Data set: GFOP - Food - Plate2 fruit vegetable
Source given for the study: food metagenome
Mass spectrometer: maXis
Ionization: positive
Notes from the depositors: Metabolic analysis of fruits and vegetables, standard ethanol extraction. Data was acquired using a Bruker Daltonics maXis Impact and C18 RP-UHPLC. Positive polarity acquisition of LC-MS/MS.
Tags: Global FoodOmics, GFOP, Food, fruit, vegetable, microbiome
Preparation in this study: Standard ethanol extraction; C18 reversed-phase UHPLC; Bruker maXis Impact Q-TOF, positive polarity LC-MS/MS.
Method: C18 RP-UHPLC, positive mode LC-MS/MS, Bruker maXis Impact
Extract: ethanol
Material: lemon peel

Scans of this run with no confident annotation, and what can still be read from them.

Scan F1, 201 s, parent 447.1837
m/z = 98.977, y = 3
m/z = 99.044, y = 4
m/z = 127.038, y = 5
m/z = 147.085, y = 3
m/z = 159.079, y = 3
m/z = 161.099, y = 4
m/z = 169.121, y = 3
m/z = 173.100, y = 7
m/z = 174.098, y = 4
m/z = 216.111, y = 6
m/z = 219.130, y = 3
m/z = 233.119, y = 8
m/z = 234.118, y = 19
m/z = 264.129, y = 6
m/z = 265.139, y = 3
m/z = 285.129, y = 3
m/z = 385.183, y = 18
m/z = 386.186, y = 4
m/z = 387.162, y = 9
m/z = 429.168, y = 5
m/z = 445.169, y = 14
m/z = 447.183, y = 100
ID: The ion is C18H32NaO11+. This ion alone may not settle the call.

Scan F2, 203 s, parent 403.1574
m/z = 107.086, y = 14, assignment = C8H11+
m/z = 110.072, y = 56
m/z = 121.065, y = 12, assignment = C8H9O+
m/z = 135.080, y = 66, assignment = C9H11O+
m/z = 145.065, y = 7, assignment = C10H9O+
m/z = 147.083, y = 7
m/z = 156.076, y = 92
m/z = 159.117, y = 13, assignment = C12H15+
m/z = 161.096, y = 10, assignment = C11H13O+
m/z = 163.076, y = 29, assignment = C10H11O2+
m/z = 173.096, y = 9, assignment = C12H13O+
m/z = 173.132, y = 17, assignment = C13H17+
m/z = 186.104, y = 14, assignment = C13H14O+•
m/z = 187.112, y = 33, assignment = C13H15O+
m/z = 201.128, y = 49, assignment = C14H17O+
m/z = 205.122, y = 14, assignment = C13H17O2+
m/z = 211.112, y = 8, assignment = C15H15O+
m/z = 219.138, y = 14, assignment = C14H19O2+
m/z = 229.122, y = 100, assignment = C15H17O2+
m/z = 230.127, y = 19
m/z = 317.156, y = 16, assignment = C13H26NaO7+ (loss of C3H2O3)
m/z = 338.183, y = 13
m/z = 340.201, y = 13
m/z = 357.152, y = 7, assignment = C15H26NaO8+ (loss of CH2O2)
m/z = 359.167, y = 36, assignment = C15H28NaO8+ (loss of CO2)
m/z = 384.193, y = 57
m/z = 385.196, y = 17
m/z = 403.158, y = 52, assignment = C16H28NaO10+ precursor
ID: Ion C16H28NaO10+, likely [M+Na]+ of C16H28O10; structure open. This scan alone may not settle the call.

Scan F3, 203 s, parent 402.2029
m/z = 107.086, y = 15, assignment = C8H11+
m/z = 110.071, y = 71, assignment = C5H8N3+
m/z = 121.065, y = 14, assignment = C8H9O+
m/z = 135.080, y = 91, assignment = C9H11O+
m/z = 136.084, y = 11
m/z = 147.079, y = 9
m/z = 156.076, y = 100, assignment = C6H10N3O2+
m/z = 159.082, y = 9
m/z = 159.117, y = 19, assignment = C12H15+
m/z = 163.075, y = 34, assignment = C10H11O2+
m/z = 172.089, y = 12, assignment = C12H12O+•
m/z = 173.096, y = 11, assignment = C12H13O+
m/z = 173.132, y = 19, assignment = C13H17+
m/z = 186.103, y = 19
m/z = 187.111, y = 33, assignment = C13H15O+
m/z = 201.127, y = 52, assignment = C14H17O+
m/z = 205.123, y = 14, assignment = C13H17O2+
m/z = 211.109, y = 9
m/z = 219.138, y = 16, assignment = C14H19O2+
m/z = 229.122, y = 100, assignment = C15H17O2+
m/z = 230.124, y = 20
m/z = 338.187, y = 16, assignment = C20H24N3O2+ (loss of CH2O2 + H2O)
m/z = 340.204, y = 12
m/z = 357.153, y = 9
m/z = 359.168, y = 10
m/z = 384.191, y = 46, assignment = C21H26N3O4+ (loss of H2O)
m/z = 385.196, y = 9
m/z = 402.202, y = 22, assignment = C21H28N3O5+ precursor
ID: Ion C21H28N3O5+, likely [M+H]+ of C21H27N3O5; structure open.
Possible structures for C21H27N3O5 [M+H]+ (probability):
0.43 CC(C=CC1(O)C(C)=CC(=O)CC1(C)C)=CC(=O)NC(Cc1cnc[nH]1)C(=O)O
0.57 none of these

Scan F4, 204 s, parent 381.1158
m/z = 85.029, y = 40, assignment = C4H5O2+
m/z = 95.087, y = 5
m/z = 97.030, y = 14
m/z = 97.101, y = 17, assignment = C7H13+
m/z = 99.046, y = 11
m/z = 103.038, y = 25
m/z = 105.019, y = 10
m/z = 109.030, y = 17
m/z = 115.038, y = 6, assignment = C5H7O3+
m/z = 115.112, y = 6, assignment = C7H15O+
m/z = 121.101, y = 7, assignment = C9H13+
m/z = 127.039, y = 100, assignment = C6H7O3+
m/z = 128.041, y = 7
m/z = 129.019, y = 9
m/z = 133.122, y = 7, assignment = C7H17O2+
m/z = 145.051, y = 35
m/z = 147.029, y = 7, assignment = C5H7O5+
m/z = 159.029, y = 13, assignment = C6H7O5+
m/z = 159.079, y = 5, assignment = C11H11O+
m/z = 163.055, y = 6, assignment = C13H7+
m/z = 185.043, y = 5, assignment = C6H10NaO5+
m/z = 187.062, y = 5
m/z = 189.039, y = 5, assignment = C7H9O6+
m/z = 207.062, y = 6, assignment = C9H12NaO4+
m/z = 219.062, y = 23, assignment = C10H12NaO4+
m/z = 231.053, y = 13
m/z = 237.025, y = 6, assignment = C7H9O9+
m/z = 381.116, y = 47, assignment = C16H22NaO9+ precursor
ID: Ion C16H22NaO9+, likely [M+Na]+ of C16H22O9; structure open.

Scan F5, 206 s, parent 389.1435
m/z = 85.030, y = 14
m/z = 87.009, y = 9, assignment = C3H3O3+
m/z = 95.086, y = 17, assignment = C7H11+
m/z = 97.030, y = 13
m/z = 99.046, y = 7
m/z = 109.028, y = 18, assignment = C6H5O2+
m/z = 119.017, y = 24
m/z = 121.102, y = 9, assignment = C9H13+
m/z = 122.028, y = 8
m/z = 123.081, y = 100, assignment = C8H11O+
m/z = 124.083, y = 7
m/z = 127.039, y = 39, assignment = C6H7O3+
m/z = 133.102, y = 14, assignment = C10H13+
m/z = 141.091, y = 9, assignment = C8H13O2+
m/z = 145.049, y = 12, assignment = C6H9O4+
m/z = 147.043, y = 10
m/z = 147.118, y = 15
m/z = 149.095, y = 8, assignment = C10H13O+
m/z = 159.028, y = 25, assignment = C6H7O5+
m/z = 161.095, y = 18, assignment = C11H13O+
m/z = 165.093, y = 8
m/z = 175.039, y = 19, assignment = C10H7O3+
m/z = 177.166, y = 10
m/z = 191.035, y = 7
m/z = 207.064, y = 26, assignment = C11H11O4+
m/z = 207.135, y = 8
m/z = 208.066, y = 10
m/z = 225.145, y = 9
ID: Tentative composition C17H25O10+.

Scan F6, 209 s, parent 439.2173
m/z = 85.029, y = 15, assignment = C4H5O2+
m/z = 93.071, y = 2
m/z = 97.029, y = 12
m/z = 97.064, y = 2
m/z = 97.102, y = 10, assignment = C7H13+
m/z = 99.045, y = 12
m/z = 103.039, y = 33, assignment = C4H7O3+
m/z = 107.086, y = 4, assignment = C8H11+
m/z = 109.028, y = 9, assignment = C6H5O2+
m/z = 115.111, y = 7, assignment = C7H15O+
m/z = 127.039, y = 90, assignment = C6H7O3+
m/z = 128.042, y = 9
m/z = 135.116, y = 9, assignment = C10H15+
m/z = 145.049, y = 47, assignment = C6H9O4+
m/z = 146.053, y = 4
m/z = 151.039, y = 11, assignment = C8H7O3+
m/z = 153.126, y = 7, assignment = C10H17O+
m/z = 163.060, y = 11, assignment = C6H11O5+
m/z = 187.060, y = 2
m/z = 189.148, y = 2
m/z = 205.070, y = 10, assignment = C8H13O6+
m/z = 271.080, y = 11
m/z = 289.049, y = 3
m/z = 289.092, y = 11
m/z = 307.103, y = 10
m/z = 355.172, y = 3
m/z = 397.184, y = 14
m/z = 437.236, y = 100
ID: Ion C19H35O11+, likely [M+H]+ of C19H34O11; structure open.

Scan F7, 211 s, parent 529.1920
m/z = 109.028, y = 16, assignment = C6H5O2+
m/z = 127.038, y = 40, assignment = C6H7O3+
m/z = 135.080, y = 39, assignment = C9H11O+
m/z = 145.049, y = 18, assignment = C6H9O4+
m/z = 159.027, y = 11
m/z = 173.094, y = 9
m/z = 185.043, y = 13, assignment = C8H9O5+
m/z = 187.112, y = 39, assignment = C13H15O+
m/z = 203.106, y = 9, assignment = C13H15O2+
m/z = 213.039, y = 10, assignment = C9H9O6+
m/z = 215.106, y = 34, assignment = C14H15O2+
m/z = 217.121, y = 8
m/z = 227.107, y = 9, assignment = C15H15O2+
m/z = 231.049, y = 14, assignment = C9H11O7+
m/z = 233.116, y = 37, assignment = C14H17O3+
m/z = 245.117, y = 33, assignment = C15H17O3+
m/z = 263.126, y = 19
m/z = 327.142, y = 11
m/z = 345.155, y = 7
m/z = 425.180, y = 10, assignment = C21H29O9+
m/z = 427.194, y = 30
m/z = 429.170, y = 14
m/z = 447.185, y = 16, assignment = C20H31O11+ (loss of C4H2O2)
m/z = 471.181, y = 9
m/z = 487.177, y = 21
m/z = 489.194, y = 100
m/z = 490.197, y = 9
m/z = 527.244, y = 8
ID: Tentative composition C24H33O13+.

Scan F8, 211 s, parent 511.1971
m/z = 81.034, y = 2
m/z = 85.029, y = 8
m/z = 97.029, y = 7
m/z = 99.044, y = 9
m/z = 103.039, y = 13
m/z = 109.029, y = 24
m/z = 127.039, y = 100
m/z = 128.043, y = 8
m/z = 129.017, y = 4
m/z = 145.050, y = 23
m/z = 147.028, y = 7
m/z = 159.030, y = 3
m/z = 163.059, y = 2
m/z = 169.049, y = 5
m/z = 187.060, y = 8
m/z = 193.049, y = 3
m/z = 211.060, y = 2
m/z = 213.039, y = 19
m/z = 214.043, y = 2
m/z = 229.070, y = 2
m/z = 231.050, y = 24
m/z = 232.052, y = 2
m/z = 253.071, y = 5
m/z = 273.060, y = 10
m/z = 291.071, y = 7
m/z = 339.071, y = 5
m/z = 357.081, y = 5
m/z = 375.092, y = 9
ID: Fragments with one fitting formula: 169.049 C8H9O4+, 147.028 C5H7O5+, 145.050 C6H9O4+, 127.039 C6H7O3+, 109.029 C6H5O2+, 99.044 C5H7O2+.

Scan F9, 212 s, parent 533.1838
m/z = 109.030, y = 3
m/z = 127.039, y = 11, assignment = C6H7O3+
m/z = 140.067, y = 3
m/z = 145.049, y = 5, assignment = C6H9O4+
m/z = 147.044, y = 3, assignment = C9H7O2+
m/z = 163.060, y = 2, assignment = C6H11O5+
m/z = 185.042, y = 5, assignment = C6H10NaO5+
m/z = 191.143, y = 3, assignment = C13H19O+
m/z = 269.061, y = 2
m/z = 309.132, y = 2, assignment = C14H22NaO6+
m/z = 327.140, y = 4, assignment = C14H24NaO7+
m/z = 345.148, y = 2
m/z = 371.134, y = 4, assignment = C17H23O9+
m/z = 389.142, y = 4, assignment = C15H26NaO10+
m/z = 409.183, y = 3, assignment = C19H30NaO8+
m/z = 427.192, y = 6, assignment = C19H32NaO9+
m/z = 429.169, y = 2
m/z = 431.153, y = 2
m/z = 447.185, y = 4
m/z = 471.184, y = 21, assignment = C20H32NaO11+ (loss of CH2O3)
m/z = 472.187, y = 5
m/z = 473.164, y = 5, assignment = C19H30NaO12+ (loss of C2H4O2)
m/z = 487.175, y = 2
m/z = 489.194, y = 22, assignment = C20H34NaO12+ (loss of CO2)
m/z = 490.196, y = 5
m/z = 515.175, y = 2, assignment = C21H32NaO13+ (loss of H2O)
m/z = 531.167, y = 3
m/z = 533.185, y = 100, assignment = C21H34NaO14+ precursor
ID: Tentative composition C21H34NaO14+.

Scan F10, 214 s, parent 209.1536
m/z = 79.055, y = 11, assignment = C6H7+
m/z = 81.070, y = 13, assignment = C6H9+
m/z = 83.051, y = 33
m/z = 91.054, y = 41, assignment = C7H7+
m/z = 93.072, y = 33
m/z = 95.086, y = 25, assignment = C7H11+
m/z = 97.067, y = 11
m/z = 105.070, y = 31, assignment = C8H9+
m/z = 107.086, y = 67, assignment = C8H11+
m/z = 109.066, y = 21, assignment = C7H9O+
m/z = 111.081, y = 27, assignment = C7H11O+ (loss of C6H10O)
m/z = 119.058, y = 14
m/z = 119.086, y = 22, assignment = C9H11+ (loss of C4H10O2)
m/z = 121.101, y = 40, assignment = C9H13+ (loss of C4H8O2)
m/z = 123.081, y = 12, assignment = C8H11O+ (loss of C5H10O)
m/z = 125.098, y = 11
m/z = 129.070, y = 12, assignment = C10H9+ (loss of C3H12O2)
m/z = 131.087, y = 17
m/z = 133.101, y = 34, assignment = C10H13+ (loss of C3H8O2)
m/z = 135.082, y = 17
m/z = 135.117, y = 35, assignment = C10H15+ (loss of C3H6O2)
m/z = 137.097, y = 18, assignment = C9H13O+ (loss of C4H8O)
m/z = 139.077, y = 14
m/z = 143.087, y = 15
m/z = 149.094, y = 16
m/z = 149.132, y = 19, assignment = C11H17+ (loss of C2H4O2)
m/z = 151.111, y = 100, assignment = C10H15O+ (loss of C3H6O)
m/z = 153.091, y = 11, assignment = C9H13O2+ (loss of C4H8)
ID: Ion C13H21O2+, likely [M+H]+ of C13H20O2; structure open.

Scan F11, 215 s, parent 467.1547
m/z = 97.029, y = 5, assignment = C5H5O2+
m/z = 103.039, y = 6, assignment = C4H7O3+
m/z = 107.049, y = 3
m/z = 109.029, y = 13, assignment = C6H5O2+
m/z = 127.039, y = 73, assignment = C6H7O3+
m/z = 135.116, y = 5, assignment = C10H15+
m/z = 137.059, y = 55, assignment = C8H9O2+
m/z = 138.063, y = 4
m/z = 139.038, y = 3
m/z = 145.048, y = 6
m/z = 145.099, y = 3
m/z = 151.040, y = 8
m/z = 157.100, y = 4
m/z = 159.118, y = 3
m/z = 163.039, y = 60, assignment = C9H7O3+
m/z = 164.042, y = 4
m/z = 169.048, y = 8
m/z = 179.070, y = 100, assignment = C10H11O3+
m/z = 180.074, y = 11
m/z = 187.058, y = 6
m/z = 189.056, y = 4
m/z = 193.047, y = 5
m/z = 201.164, y = 10, assignment = C15H21+
m/z = 217.054, y = 3
m/z = 231.050, y = 3
m/z = 271.169, y = 3
m/z = 379.125, y = 4
m/z = 465.177, y = 6
ID: Ion C22H27O11+, likely [M+H]+ of C22H26O11; structure open.

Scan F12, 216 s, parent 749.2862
m/z = 103.039, y = 6, assignment = C4H7O3+
m/z = 127.039, y = 27, assignment = C6H7O3+
m/z = 135.080, y = 33, assignment = C9H11O+
m/z = 136.084, y = 3
m/z = 145.050, y = 36, assignment = C6H9O4+
m/z = 163.061, y = 15, assignment = C6H11O5+
m/z = 173.096, y = 3
m/z = 187.061, y = 5, assignment = C8H11O5+
m/z = 187.112, y = 25, assignment = C13H15O+
m/z = 203.106, y = 5, assignment = C13H15O2+
m/z = 205.071, y = 4
m/z = 215.106, y = 29, assignment = C14H15O2+
m/z = 216.111, y = 4
m/z = 217.121, y = 7
m/z = 217.157, y = 4
m/z = 227.107, y = 5, assignment = C15H15O2+
m/z = 233.117, y = 100, assignment = C14H17O3+
m/z = 234.120, y = 17
m/z = 245.117, y = 60, assignment = C15H17O3+
m/z = 246.121, y = 9
m/z = 263.127, y = 100, assignment = C15H19O4+
m/z = 264.131, y = 18
m/z = 271.080, y = 7, assignment = C12H15O7+
m/z = 289.092, y = 8, assignment = C12H17O8+
m/z = 307.102, y = 11, assignment = C12H19O9+
m/z = 338.178, y = 8
m/z = 356.186, y = 4
m/z = 415.159, y = 5, assignment = C19H27O10+
ID: Ion C33H49O19+, likely [M+H]+ of C33H48O19; structure open.

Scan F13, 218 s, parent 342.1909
m/z = 93.070, y = 4
m/z = 105.033, y = 4, assignment = C7H5O+
m/z = 107.086, y = 9, assignment = C8H11+
m/z = 109.097, y = 3
m/z = 135.116, y = 100, assignment = C10H15+
m/z = 136.121, y = 9
m/z = 137.059, y = 10, assignment = C8H9O2+
m/z = 141.128, y = 28, assignment = C9H17O+
m/z = 145.100, y = 3
m/z = 152.039, y = 2
m/z = 156.034, y = 3
m/z = 158.039, y = 2
m/z = 163.078, y = 4
m/z = 164.146, y = 2
m/z = 175.110, y = 2
m/z = 176.052, y = 2
m/z = 179.070, y = 7, assignment = C10H11O3+
m/z = 188.055, y = 7, assignment = C7H10NO5+
m/z = 201.165, y = 8
m/z = 202.069, y = 2
m/z = 216.087, y = 3
m/z = 219.171, y = 3
m/z = 254.104, y = 8
m/z = 254.175, y = 2
m/z = 264.156, y = 2
m/z = 310.163, y = 29
m/z = 311.169, y = 5
m/z = 342.190, y = 30, assignment = C17H28NO6+ precursor
ID: Tentative composition C17H28NO6+.

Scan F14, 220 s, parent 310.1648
m/z = 93.070, y = 4
m/z = 107.086, y = 17, assignment = C8H11+
m/z = 135.117, y = 100, assignment = C10H15+
m/z = 136.120, y = 10
m/z = 174.040, y = 2
m/z = 216.086, y = 4
m/z = 254.102, y = 2
m/z = 310.164, y = 15, assignment = C16H24NO5+ precursor
ID: Tentative composition C16H24NO5+.

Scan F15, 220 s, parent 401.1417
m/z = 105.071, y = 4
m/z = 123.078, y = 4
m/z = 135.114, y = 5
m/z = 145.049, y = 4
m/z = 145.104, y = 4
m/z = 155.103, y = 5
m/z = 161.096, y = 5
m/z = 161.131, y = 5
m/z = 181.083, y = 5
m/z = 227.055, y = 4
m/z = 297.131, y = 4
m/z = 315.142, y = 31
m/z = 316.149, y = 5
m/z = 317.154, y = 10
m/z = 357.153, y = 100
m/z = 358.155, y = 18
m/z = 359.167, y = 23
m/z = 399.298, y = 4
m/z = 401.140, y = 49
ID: Neutral losses: CO2 to 357.153, C3H2O3 to 315.142. Formula candidates: C16H26NaO10+ (score 0.33, explains 55%).
